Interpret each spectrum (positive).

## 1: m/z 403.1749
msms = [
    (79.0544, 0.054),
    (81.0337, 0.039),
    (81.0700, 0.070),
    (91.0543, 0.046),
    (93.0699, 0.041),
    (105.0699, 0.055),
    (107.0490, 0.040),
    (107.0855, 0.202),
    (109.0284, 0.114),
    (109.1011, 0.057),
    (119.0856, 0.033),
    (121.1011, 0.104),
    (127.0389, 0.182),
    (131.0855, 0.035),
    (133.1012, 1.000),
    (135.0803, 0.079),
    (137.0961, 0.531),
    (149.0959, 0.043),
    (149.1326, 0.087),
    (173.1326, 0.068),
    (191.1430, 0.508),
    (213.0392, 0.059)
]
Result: C22H27O7+; most likely C22H26O7 as [M+H]+. No structure assigned. Confidence 0.81. Eluted at 583 s.
Fragment ions: 79.0544: C6H7+ | 81.0700: C6H9+ | 91.0543: C7H7+ | 93.0699: C7H9+ | 105.0699: C8H9+ | 107.0855: C8H11+ | 109.0284: C6H5O2+ | 109.1011: C8H13+ | 121.1011: C9H13+ | 127.0389: C6H7O3+ | 133.1012: C10H13+ | 135.0803: C9H11O+ | 137.0961: C9H13O+ | 149.0959: C10H13O+ | 149.1326: C11H17+ | 173.1326: C13H17+ | 191.1430: C13H19O+ | 213.0392: C9H9O6+

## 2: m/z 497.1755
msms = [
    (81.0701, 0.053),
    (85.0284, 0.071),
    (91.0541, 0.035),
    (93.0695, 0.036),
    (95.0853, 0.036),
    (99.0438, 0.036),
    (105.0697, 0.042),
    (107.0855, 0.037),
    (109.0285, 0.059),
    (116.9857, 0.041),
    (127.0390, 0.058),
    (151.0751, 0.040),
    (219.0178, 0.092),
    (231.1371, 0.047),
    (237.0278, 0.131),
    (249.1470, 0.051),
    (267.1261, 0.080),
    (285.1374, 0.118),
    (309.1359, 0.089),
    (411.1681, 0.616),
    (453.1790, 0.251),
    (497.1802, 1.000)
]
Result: Small ions: 127.0390 C6H7O3+, 109.0285 C6H5O2+, 107.0855 C8H11+, 105.0697 C8H9+, 99.0438 C5H7O2+, 95.0853 C7H11+, 93.0695 C7H9+, 91.0541 C7H7+, 85.0284 C4H5O2+, 81.0701 C6H9+. Eluted at 587 s.

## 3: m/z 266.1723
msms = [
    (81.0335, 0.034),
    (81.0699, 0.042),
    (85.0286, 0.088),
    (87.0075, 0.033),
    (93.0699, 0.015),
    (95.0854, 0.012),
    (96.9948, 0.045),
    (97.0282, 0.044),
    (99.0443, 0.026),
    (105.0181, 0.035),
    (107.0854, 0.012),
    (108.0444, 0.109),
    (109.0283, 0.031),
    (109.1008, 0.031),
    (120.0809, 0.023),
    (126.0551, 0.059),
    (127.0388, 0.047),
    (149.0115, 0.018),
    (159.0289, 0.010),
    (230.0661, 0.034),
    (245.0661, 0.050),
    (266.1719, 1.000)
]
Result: Tentatively N-Undecanoylglycine, CCCCCCCCCCC(=O)NCC(=O)O or a related isomer (C13H25NO3, [M+Na]+). This ion alone may not settle the call. Confidence 0.52. Eluted at 599 s.
Fragment ions: 81.0335: C5H5O+ | 81.0699: C6H9+ | 85.0286: C4H5O2+ | 87.0075: C3H3O3+ | 93.0699: C7H9+ | 95.0854: C7H11+ | 97.0282: C5H5O2+ | 99.0443: C5H7O2+ | 107.0854: C8H11+ | 108.0444: C6H6NO+ | 109.0283: C6H5O2+ | 109.1008: C8H13+ | 120.0809: C8H10N+ | 126.0551: C6H8NO2+ | 127.0388: C6H7O3+ | 266.1719: C13H25NNaO3+ (precursor)

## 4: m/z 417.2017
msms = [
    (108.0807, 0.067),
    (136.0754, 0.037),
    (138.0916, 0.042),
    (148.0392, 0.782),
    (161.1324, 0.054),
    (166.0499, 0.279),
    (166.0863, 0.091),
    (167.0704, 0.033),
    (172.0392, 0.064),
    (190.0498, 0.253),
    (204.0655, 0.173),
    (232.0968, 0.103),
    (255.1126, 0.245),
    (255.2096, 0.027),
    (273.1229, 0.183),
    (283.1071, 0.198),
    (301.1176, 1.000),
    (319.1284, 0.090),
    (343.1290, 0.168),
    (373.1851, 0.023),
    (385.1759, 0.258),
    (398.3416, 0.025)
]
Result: C22H29N2O6+; most likely C22H28N2O6 as [M+H]+. No structure assigned. Confidence 0.80. Eluted at 581 s.
Fragment ions: 108.0807: C7H10N+ | 138.0916: C8H12NO+ | 148.0392: C8H6NO2+ | 161.1324: C12H17+ | 166.0499: C8H8NO3+ | 166.0863: C9H12NO2+ | 172.0392: C10H6NO2+ | 190.0498: C10H8NO3+ | 204.0655: C11H10NO3+ | 232.0968: C13H14NO3+ | 255.1126: C15H15N2O2+ | 273.1229: C15H17N2O3+ | 283.1071: C16H15N2O3+ | 301.1176: C16H17N2O4+ | 319.1284: C16H19N2O5+ | 343.1290: C18H19N2O5+ | 385.1759: C21H25N2O5+

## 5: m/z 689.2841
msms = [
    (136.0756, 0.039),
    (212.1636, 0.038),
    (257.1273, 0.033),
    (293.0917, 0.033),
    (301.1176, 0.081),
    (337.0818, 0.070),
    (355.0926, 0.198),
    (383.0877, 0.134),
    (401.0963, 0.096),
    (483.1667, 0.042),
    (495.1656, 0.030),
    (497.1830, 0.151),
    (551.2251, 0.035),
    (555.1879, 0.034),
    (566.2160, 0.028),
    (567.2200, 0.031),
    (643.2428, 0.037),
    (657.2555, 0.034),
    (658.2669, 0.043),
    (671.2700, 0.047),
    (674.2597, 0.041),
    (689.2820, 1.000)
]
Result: Neutral losses: C2H6O to 643.2428. Small ions: 136.0756 C8H10NO+. Possible markers: 136.0756 (tyrosine immonium). Eluted at 578 s.

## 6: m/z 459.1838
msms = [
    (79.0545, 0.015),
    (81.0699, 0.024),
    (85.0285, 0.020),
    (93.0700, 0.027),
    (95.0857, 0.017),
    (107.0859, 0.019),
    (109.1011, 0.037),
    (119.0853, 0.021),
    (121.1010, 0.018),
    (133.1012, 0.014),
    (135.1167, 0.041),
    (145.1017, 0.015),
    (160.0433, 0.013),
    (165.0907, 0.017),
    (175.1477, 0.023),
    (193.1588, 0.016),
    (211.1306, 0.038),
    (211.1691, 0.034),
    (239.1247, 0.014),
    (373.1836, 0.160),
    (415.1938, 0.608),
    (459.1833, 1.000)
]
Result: Ion formula probably C19H32NaO11+. This ion alone may not settle the call. Confidence 0.74. Eluted at 597 s.
Fragment ions: 93.0700: C7H9+ | 109.1011: C8H13+ | 135.1167: C10H15+ | 211.1306: C10H20NaO3+ | 211.1691: C13H23O2+ | 373.1836: C16H30NaO8+ | 415.1938: C18H32NaO9+ | 459.1833: C19H32NaO11+ (precursor)

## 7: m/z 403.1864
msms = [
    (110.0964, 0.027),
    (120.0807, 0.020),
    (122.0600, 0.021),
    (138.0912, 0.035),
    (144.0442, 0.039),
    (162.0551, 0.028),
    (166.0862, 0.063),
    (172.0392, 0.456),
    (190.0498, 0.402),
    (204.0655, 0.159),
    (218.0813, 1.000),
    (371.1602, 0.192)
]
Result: C21H27N2O6+; most likely C21H26N2O6 as [M+H]+. No structure assigned. Confidence 0.86. Eluted at 567 s.
Fragment ions: 166.0862: C9H12NO2+ | 172.0392: C10H6NO2+ | 190.0498: C10H8NO3+ | 204.0655: C11H10NO3+ | 218.0813: C12H12NO3+ | 371.1602: C20H23N2O5+

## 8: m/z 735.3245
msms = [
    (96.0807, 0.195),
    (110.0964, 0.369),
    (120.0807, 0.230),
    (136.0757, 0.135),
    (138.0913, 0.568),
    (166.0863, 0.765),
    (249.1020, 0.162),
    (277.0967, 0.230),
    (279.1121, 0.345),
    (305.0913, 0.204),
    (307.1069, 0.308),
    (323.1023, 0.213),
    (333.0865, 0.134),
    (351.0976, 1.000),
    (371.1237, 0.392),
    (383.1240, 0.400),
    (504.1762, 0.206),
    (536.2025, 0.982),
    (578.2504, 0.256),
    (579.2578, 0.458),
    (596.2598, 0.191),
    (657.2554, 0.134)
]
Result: Small ions: 138.0913 C8H12NO+, 136.0757 C8H10NO+, 120.0807 C8H10N+, 110.0964 C7H12N+, 96.0807 C6H10N+. Possible markers: 120.0807 (phenylalanine immonium). Eluted at 570 s.

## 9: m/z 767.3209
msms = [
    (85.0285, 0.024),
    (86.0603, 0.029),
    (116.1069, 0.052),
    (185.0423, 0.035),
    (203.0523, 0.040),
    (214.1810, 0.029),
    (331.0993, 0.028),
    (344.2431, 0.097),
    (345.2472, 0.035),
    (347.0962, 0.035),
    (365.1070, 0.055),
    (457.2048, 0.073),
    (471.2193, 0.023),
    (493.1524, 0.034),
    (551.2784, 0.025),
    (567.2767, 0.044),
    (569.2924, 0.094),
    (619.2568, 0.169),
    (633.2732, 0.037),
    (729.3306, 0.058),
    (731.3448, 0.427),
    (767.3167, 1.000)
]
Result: Neutral losses: HCl to 731.3448. Small ions: 116.1069 C6H14NO+, 86.0603 C4H8NO+, 85.0285 C4H5O2+. Eluted at 572 s.

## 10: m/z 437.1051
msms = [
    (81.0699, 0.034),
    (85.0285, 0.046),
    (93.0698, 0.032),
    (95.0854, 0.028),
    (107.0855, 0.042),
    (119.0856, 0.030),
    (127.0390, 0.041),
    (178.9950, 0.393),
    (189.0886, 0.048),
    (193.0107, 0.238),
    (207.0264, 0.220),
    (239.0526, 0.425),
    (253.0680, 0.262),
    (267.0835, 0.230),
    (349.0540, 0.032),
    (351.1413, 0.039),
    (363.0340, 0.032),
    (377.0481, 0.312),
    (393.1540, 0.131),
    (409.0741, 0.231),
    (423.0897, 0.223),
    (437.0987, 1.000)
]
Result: Ranked ion formulas (unconfirmed): C18H22NaO11+ 0.60; C24H21O6S+ 0.37. Top candidate: [M+Na]+ of C18H22O11. Under C18H22NaO11+: fragment formulas: 423.0897 C17H20NaO11+, 409.0741 C16H18NaO11+, 377.0481 C15H14NaO10+, 267.0835 C11H16NaO6+, 253.0680 C10H14NaO6+, 239.0526 C9H12NaO6+, 207.0264 C8H8NaO5+, 193.0107 C7H6NaO5+, 189.0886 C10H14NaO2+, 178.9950 C6H4NaO5+, 127.0390 C6H7O3+, 119.0856 C9H11+, 107.0855 C8H11+, 95.0854 C7H11+, 93.0698 C7H9+, 85.0285 C4H5O2+, 81.0699 C6H9+. Neutral losses: C2H4 to 409.0741. Eluted at 566 s.

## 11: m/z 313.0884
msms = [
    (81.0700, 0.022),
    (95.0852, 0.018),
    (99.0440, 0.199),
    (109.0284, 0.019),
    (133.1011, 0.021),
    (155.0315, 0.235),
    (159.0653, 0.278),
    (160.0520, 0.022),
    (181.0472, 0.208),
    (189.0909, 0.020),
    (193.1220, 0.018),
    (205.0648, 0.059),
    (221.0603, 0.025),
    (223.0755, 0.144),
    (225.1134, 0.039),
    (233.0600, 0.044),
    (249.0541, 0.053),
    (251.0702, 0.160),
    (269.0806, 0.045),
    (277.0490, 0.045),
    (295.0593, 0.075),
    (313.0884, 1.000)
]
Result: Ion formula probably C12H18NaO8+. This scan alone may not settle the call. Confidence 0.72. Eluted at 568 s.
Fragment ions: 81.0700: C6H9+ | 95.0852: C7H11+ | 99.0440: C5H7O2+ | 109.0284: C6H5O2+ | 133.1011: C10H13+ | 155.0315: C5H8NaO4+ | 159.0653: C7H11O4+ | 181.0472: C7H10NaO4+ | 313.0884: C12H18NaO8+ (precursor)

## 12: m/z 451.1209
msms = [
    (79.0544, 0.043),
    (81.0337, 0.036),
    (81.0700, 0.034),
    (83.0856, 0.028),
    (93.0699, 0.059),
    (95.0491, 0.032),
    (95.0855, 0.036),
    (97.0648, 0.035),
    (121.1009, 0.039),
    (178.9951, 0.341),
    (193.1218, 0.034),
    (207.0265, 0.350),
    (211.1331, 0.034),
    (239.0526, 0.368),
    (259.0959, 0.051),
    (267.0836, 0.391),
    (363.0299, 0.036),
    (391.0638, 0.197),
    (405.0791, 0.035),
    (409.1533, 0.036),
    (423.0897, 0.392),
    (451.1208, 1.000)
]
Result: C19H24NaO11+; most likely C19H24O11 as [M+Na]+. No structure assigned. Confidence 0.89. Eluted at 583 s.
Fragment ions: 79.0544: C6H7+ | 81.0337: C5H5O+ | 81.0700: C6H9+ | 83.0856: C6H11+ | 93.0699: C7H9+ | 95.0491: C6H7O+ | 95.0855: C7H11+ | 97.0648: C6H9O+ | 121.1009: C9H13+ | 178.9951: C6H4NaO5+ | 193.1218: C12H17O2+ | 207.0265: C8H8NaO5+ | 211.1331: C12H19O3+ | 239.0526: C9H12NaO6+ | 259.0959: C15H15O4+ | 267.0836: C11H16NaO6+ | 391.0638: C16H16NaO10+ | 405.0791: C17H18NaO10+ | 423.0897: C17H20NaO11+ | 451.1208: C19H24NaO11+ (precursor)

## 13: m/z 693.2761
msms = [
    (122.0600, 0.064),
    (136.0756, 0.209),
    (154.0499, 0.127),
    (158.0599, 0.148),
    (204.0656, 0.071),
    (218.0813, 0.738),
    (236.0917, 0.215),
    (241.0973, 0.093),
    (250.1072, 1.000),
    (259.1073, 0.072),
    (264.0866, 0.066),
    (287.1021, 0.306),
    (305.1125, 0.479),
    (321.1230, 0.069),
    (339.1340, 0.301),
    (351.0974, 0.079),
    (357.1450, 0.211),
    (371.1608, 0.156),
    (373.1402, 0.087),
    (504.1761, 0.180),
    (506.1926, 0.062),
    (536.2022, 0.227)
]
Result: C35H41N4O11+; most likely C35H40N4O11 as [M+H]+. No structure assigned. This scan alone may not settle the call. Confidence 0.77. Eluted at 562 s.
Fragment ions: 122.0600: C7H8NO+ | 136.0756: C8H10NO+ | 154.0499: C7H8NO3+ | 158.0599: C10H8NO+ | 204.0656: C11H10NO3+ | 218.0813: C12H12NO3+ | 236.0917: C12H14NO4+ | 241.0973: C14H13N2O2+ | 250.1072: C13H16NO4+ | 259.1073: C14H15N2O3+ | 264.0866: C13H14NO5+ | 287.1021: C15H15N2O4+ | 305.1125: C15H17N2O5+ | 321.1230: C19H17N2O3+ | 339.1340: C19H19N2O4+ | 351.0974: C19H15N2O5+ | 357.1450: C19H21N2O5+ | 371.1608: C20H23N2O5+ | 373.1402: C19H21N2O6+ | 504.1761: C27H26N3O7+ | 506.1926: C27H28N3O7+ | 536.2022: C28H30N3O8+

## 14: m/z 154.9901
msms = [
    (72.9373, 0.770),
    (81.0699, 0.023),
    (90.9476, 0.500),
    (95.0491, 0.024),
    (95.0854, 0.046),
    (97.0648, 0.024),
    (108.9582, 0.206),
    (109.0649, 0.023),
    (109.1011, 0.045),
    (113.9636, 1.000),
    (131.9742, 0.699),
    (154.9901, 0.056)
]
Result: Likely inorganic or metal-containing ion. Confidence 0.80. Eluted at 589 s.

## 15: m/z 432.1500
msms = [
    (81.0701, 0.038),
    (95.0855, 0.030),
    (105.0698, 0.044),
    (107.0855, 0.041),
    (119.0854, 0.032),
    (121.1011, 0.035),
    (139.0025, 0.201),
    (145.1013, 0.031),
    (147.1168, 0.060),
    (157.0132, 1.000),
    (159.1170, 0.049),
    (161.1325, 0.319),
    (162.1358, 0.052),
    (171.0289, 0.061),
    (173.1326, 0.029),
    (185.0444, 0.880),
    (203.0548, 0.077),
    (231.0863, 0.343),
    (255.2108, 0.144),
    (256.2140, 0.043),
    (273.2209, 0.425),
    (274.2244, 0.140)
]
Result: C18H26NO11+; most likely C18H22O11 as [M+NH4]+. No structure assigned. This ion alone may not settle the call. Confidence 0.72. Eluted at 569 s.
Fragment ions: 105.0698: C8H9+ | 107.0855: C8H11+ | 147.1168: C11H15+ | 157.0132: C6H5O5+ | 159.1170: C12H15+ | 161.1325: C12H17+ | 171.0289: C7H7O5+ | 185.0444: C8H9O5+ | 203.0548: C8H11O6+ | 231.0863: C10H15O6+

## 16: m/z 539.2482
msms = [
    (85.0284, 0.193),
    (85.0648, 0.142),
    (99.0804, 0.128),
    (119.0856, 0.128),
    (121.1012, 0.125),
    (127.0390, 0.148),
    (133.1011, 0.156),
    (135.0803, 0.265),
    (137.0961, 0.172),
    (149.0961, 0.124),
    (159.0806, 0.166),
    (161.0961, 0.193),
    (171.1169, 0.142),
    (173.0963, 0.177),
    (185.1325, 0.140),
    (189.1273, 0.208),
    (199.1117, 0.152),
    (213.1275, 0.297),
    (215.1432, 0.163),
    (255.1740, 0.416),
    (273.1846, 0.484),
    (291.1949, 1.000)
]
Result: C27H39O11+; most likely C27H38O11 as [M+H]+. No structure assigned. Confidence 0.88. Eluted at 584 s.
Fragment ions: 85.0284: C4H5O2+ | 85.0648: C5H9O+ | 99.0804: C6H11O+ | 119.0856: C9H11+ | 121.1012: C9H13+ | 127.0390: C6H7O3+ | 133.1011: C10H13+ | 135.0803: C9H11O+ | 137.0961: C9H13O+ | 149.0961: C10H13O+ | 159.0806: C11H11O+ | 161.0961: C11H13O+ | 171.1169: C13H15+ | 173.0963: C12H13O+ | 185.1325: C14H17+ | 189.1273: C13H17O+ | 199.1117: C14H15O+ | 213.1275: C15H17O+ | 215.1432: C15H19O+ | 255.1740: C18H23O+ | 273.1846: C18H25O2+ | 291.1949: C18H27O3+

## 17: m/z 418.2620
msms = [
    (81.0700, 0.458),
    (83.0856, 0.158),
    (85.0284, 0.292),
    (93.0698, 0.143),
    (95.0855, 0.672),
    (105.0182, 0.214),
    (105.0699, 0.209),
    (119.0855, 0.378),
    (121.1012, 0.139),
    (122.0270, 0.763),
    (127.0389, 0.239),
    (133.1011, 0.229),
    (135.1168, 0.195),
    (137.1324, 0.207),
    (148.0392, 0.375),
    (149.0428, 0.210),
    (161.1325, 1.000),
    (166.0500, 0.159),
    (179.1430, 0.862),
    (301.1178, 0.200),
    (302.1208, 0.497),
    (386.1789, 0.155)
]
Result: C21H40NO5S+; most likely C21H39NO5S as [M+H]+. No structure assigned. This scan alone may not settle the call. Confidence 0.87. Eluted at 581 s.
Fragment ions: 81.0700: C6H9+ | 83.0856: C6H11+ | 85.0284: C4H5O2+ | 93.0698: C7H9+ | 95.0855: C7H11+ | 105.0182: C3H5O4+ | 105.0699: C8H9+ | 119.0855: C9H11+ | 121.1012: C9H13+ | 122.0270: C3H8NO2S+ | 127.0389: C6H7O3+ | 133.1011: C10H13+ | 135.1168: C10H15+ | 137.1324: C10H17+ | 148.0392: C8H6NO2+ | 149.0428: C9H9S+ | 161.1325: C12H17+ | 166.0500: C8H8NO3+ | 179.1430: C12H19O+

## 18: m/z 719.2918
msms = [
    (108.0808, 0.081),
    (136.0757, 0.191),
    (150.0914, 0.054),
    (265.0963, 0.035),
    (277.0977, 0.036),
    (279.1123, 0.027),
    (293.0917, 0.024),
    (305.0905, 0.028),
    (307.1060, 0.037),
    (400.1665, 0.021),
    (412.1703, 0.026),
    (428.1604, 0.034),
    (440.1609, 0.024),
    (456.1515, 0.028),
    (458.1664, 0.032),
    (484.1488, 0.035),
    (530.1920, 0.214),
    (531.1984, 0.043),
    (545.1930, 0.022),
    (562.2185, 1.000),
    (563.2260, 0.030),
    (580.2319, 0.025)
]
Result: Small ions: 150.0914 C9H12NO+, 136.0757 C8H10NO+, 108.0808 C7H10N+. Possible markers: 136.0757 (tyrosine immonium). Eluted at 578 s.

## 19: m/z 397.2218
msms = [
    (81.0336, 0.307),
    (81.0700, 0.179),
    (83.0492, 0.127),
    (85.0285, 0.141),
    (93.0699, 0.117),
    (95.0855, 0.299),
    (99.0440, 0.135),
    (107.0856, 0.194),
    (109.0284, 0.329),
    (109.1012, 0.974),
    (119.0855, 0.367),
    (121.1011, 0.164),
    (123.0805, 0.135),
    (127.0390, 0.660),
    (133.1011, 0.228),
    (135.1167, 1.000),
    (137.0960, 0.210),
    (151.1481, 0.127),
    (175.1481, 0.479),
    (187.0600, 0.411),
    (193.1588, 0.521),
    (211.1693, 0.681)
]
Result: C21H33O7+; most likely C21H32O7 as [M+H]+. No structure assigned. Confidence 0.78. Eluted at 587 s.
Fragment ions: 81.0336: C5H5O+ | 81.0700: C6H9+ | 83.0492: C5H7O+ | 85.0285: C4H5O2+ | 93.0699: C7H9+ | 95.0855: C7H11+ | 99.0440: C5H7O2+ | 107.0856: C8H11+ | 109.0284: C6H5O2+ | 109.1012: C8H13+ | 119.0855: C9H11+ | 121.1011: C9H13+ | 123.0805: C8H11O+ | 127.0390: C6H7O3+ | 133.1011: C10H13+ | 135.1167: C10H15+ | 137.0960: C9H13O+ | 151.1481: C11H19+ | 175.1481: C13H19+ | 187.0600: C8H11O5+ | 193.1588: C13H21O+ | 211.1693: C13H23O2+

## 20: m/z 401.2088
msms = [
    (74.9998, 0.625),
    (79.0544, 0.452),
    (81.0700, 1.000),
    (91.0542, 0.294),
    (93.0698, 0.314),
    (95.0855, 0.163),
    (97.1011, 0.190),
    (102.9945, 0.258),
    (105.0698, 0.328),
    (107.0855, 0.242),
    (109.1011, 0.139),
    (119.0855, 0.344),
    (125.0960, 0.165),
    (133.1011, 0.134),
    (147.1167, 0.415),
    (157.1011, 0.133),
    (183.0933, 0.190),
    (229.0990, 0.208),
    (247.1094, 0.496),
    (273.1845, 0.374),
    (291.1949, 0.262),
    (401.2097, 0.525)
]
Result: Ranked ion formulas (unconfirmed): C20H34O6P+ 0.35. Small ions: 157.1011 C12H13+, 147.1167 C11H15+, 133.1011 C10H13+, 125.0960 C8H13O+, 119.0855 C9H11+, 109.1011 C8H13+, 107.0855 C8H11+, 105.0698 C8H9+, 97.1011 C7H13+, 95.0855 C7H11+, 93.0698 C7H9+, 91.0542 C7H7+, 81.0700 C6H9+, 79.0544 C6H7+. Possible markers: 91.0542 (benzyl or tropylium). Eluted at 571 s.

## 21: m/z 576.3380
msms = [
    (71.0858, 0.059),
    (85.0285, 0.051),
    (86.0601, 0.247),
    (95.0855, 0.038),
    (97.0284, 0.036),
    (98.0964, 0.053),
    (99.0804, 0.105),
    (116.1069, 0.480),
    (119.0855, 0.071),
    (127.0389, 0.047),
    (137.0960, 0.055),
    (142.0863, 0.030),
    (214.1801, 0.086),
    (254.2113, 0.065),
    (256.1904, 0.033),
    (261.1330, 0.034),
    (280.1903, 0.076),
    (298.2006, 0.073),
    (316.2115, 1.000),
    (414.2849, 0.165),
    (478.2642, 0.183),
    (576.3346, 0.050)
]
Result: Ion formula probably C28H50NO11+. Confidence 0.81. Eluted at 560 s.
Fragment ions: 71.0858: C5H11+ | 85.0285: C4H5O2+ | 86.0601: C4H8NO+ | 98.0964: C6H12N+ | 99.0804: C6H11O+ | 116.1069: C6H14NO+ | 119.0855: C9H11+ | 127.0389: C6H7O3+ | 137.0960: C9H13O+ | 214.1801: C12H24NO2+ | 254.2113: C15H28NO2+ | 280.1903: C16H26NO3+ | 298.2006: C16H28NO4+ | 316.2115: C16H30NO5+ | 414.2849: C22H40NO6+ | 478.2642: C22H40NO10+ | 576.3346: C28H50NO11+ (precursor)

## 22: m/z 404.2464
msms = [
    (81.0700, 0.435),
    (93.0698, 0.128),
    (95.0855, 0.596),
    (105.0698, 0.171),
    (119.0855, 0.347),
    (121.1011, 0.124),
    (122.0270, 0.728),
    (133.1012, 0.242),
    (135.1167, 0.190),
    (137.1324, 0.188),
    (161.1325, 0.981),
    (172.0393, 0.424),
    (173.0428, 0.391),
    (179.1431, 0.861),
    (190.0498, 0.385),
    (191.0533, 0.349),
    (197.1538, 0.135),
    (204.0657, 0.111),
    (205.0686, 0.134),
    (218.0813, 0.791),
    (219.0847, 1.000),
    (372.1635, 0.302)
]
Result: C20H38NO5S+; most likely C20H37NO5S as [M+H]+. No structure assigned. Confidence 0.87. Eluted at 566 s.
Fragment ions: 81.0700: C6H9+ | 93.0698: C7H9+ | 95.0855: C7H11+ | 105.0698: C8H9+ | 119.0855: C9H11+ | 121.1011: C9H13+ | 122.0270: C3H8NO2S+ | 133.1012: C10H13+ | 135.1167: C10H15+ | 137.1324: C10H17+ | 161.1325: C12H17+ | 173.0428: C11H9S+ | 179.1431: C12H19O+ | 191.0533: C11H11OS+ | 197.1538: C12H21O2+ | 205.0686: C12H13OS+ | 219.0847: C13H15OS+

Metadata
Organism or sample type: Solanum lycopersicum
Mass spectrometer: Q Exactive
Material: Seedling
Extract: methanol-water (1:1)
Method: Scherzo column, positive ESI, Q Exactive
Time: 3 days post planting
Title: Tomato Endophyte Positive Mode
